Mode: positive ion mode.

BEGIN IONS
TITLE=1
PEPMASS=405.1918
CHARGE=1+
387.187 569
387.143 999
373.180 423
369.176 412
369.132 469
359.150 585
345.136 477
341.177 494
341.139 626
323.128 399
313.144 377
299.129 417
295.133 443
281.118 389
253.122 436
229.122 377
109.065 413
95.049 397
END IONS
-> Reads as metal adduct ion. Estimated probability 0.53. Elutes at 4.8 min.

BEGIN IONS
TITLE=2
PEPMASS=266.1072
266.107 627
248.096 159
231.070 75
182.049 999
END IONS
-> Likely CSc1nc(NCC=C(C)CO)c2[nH]cnc2n1 (C11H15N5OS, [M+H]+). Likely class: Imidazopyrimidines. Estimated probability 0.80. Elutes at 4.8 min.
Peaks: 182.049 = C6H8N5S+ (piece *Nc1nc(SC)nc2nc[nH]c12); 231.070 = C11H11N4S+ (H2O + NH3 lost); 248.096 = C11H14N5S+ (H2O lost); 266.107 = C11H16N5OS+ (precursor)
Structure candidates for C11H15N5OS [M+H]+, most likely first: CSc1nc(NCC=C(C)CO)c2[nH]cnc2n1 (0.80); none of these (0.20)

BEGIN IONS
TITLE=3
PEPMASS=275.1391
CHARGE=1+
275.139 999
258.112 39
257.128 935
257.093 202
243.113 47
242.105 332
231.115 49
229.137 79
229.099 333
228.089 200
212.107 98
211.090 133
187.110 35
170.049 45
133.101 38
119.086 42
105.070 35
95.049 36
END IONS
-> Ion C15H19N2O3+, likely [M+H]+ of C15H18N2O3; structure open. Estimated probability 0.71. Elutes at 4.8 min.
Peaks: 119.086 = C9H11+; 133.101 = C10H13+; 212.107 = C14H14NO+ (CH5NO2 lost); 228.089 = C13H12N2O2+•; 242.105 = C14H14N2O2+•; 243.113 = C14H15N2O2+ (CH4O lost); 257.128 = C15H17N2O2+ (H2O lost); 258.112 = C15H16NO3+ (NH3 lost); 275.139 = C15H19N2O3+ (precursor)

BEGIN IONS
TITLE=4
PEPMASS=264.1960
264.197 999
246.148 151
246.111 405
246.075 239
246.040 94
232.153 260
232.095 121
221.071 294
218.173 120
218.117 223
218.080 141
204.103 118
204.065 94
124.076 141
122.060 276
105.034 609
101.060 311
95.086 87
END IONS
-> Ion formula probably C16H26NO2+. This scan alone may not settle the call. Elutes at 4.8 min.

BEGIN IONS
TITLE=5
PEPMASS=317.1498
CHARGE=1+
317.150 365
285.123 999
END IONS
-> Ion C17H21N2O4+, likely [M+H]+ of C17H20N2O4; structure open. Estimated probability 0.73. Elutes at 4.8 min.
Peaks: 285.123 = C16H17N2O3+ (CH4O lost); 317.150 = C17H21N2O4+ (precursor)

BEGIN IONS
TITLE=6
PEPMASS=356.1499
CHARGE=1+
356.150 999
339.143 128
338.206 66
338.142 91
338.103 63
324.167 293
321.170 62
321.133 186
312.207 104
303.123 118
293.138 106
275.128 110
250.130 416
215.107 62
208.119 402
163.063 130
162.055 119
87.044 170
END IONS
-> Ion formula probably C20H22NO5+. Another ion of the same compound would help confirm this. Elutes at 4.9 min.

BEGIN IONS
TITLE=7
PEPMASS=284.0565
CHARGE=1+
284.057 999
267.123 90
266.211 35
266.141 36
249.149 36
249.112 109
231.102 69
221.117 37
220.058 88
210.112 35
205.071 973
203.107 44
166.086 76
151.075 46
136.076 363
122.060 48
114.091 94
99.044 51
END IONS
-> Tentatively Cc1c(OCC(F)(F)F)ccnc1CS(C)(=O)=O (C10H12F3NO3S, [M+H]+). Likely class: Pyridines and derivatives. This scan alone may not settle the call. Estimated probability 0.51. Elutes at 4.9 min.
Peaks: 99.044 = C5H7O2+; 114.091 = C6H12NO+; 122.060 = C7H8NO+; 136.076 = C8H10NO+; 151.075 = C9H11O2+; 166.086 = C9H12NO2+; 205.071 = C9H10F3NO+•; 220.058 = C9H9F3NO2+ (CH4OS lost); 284.057 = C10H13F3NO3S+ (precursor)
Structure candidates for C10H12F3NO3S [M+H]+, most likely first: Cc1c(OCC(F)(F)F)ccnc1CS(C)(=O)=O (0.51); Cc1c(OCC(F)(F)F)ccnc1CS(=O)CO (0.07); none of these (0.42)

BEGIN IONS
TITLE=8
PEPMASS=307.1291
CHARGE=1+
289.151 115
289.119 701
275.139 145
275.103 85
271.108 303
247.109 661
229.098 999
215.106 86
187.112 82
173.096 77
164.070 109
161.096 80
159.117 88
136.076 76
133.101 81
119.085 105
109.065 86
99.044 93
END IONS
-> Ion C15H19N2O5+, likely [M+H]+ of C15H18N2O5; structure open. Estimated probability 0.81. Elutes at 4.9 min.
Peaks: 99.044 = C5H7O2+; 109.065 = C7H9O+; 119.085 = C9H11+; 133.101 = C10H13+; 136.076 = C8H10NO+; 159.117 = C12H15+; 161.096 = C11H13O+; 164.070 = C9H10NO2+; 173.096 = C12H13O+; 187.112 = C13H15O+; 215.106 = C14H15O2+ (CH4N2O3 lost); 229.098 = C13H13N2O2+ (C2H6O3 lost); 271.108 = C15H15N2O3+ (2 H2O lost); 275.103 = C14H15N2O4+ (CH4O lost); 289.119 = C15H17N2O4+ (H2O lost)

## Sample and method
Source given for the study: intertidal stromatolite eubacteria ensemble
MS platform: Q Exactive
Sample: site: S10; method: C18 reverse phase, positive ESI, Q Exactive; material: pool water (dissolved organic matter); setting: stromatolite barrage pool
Study: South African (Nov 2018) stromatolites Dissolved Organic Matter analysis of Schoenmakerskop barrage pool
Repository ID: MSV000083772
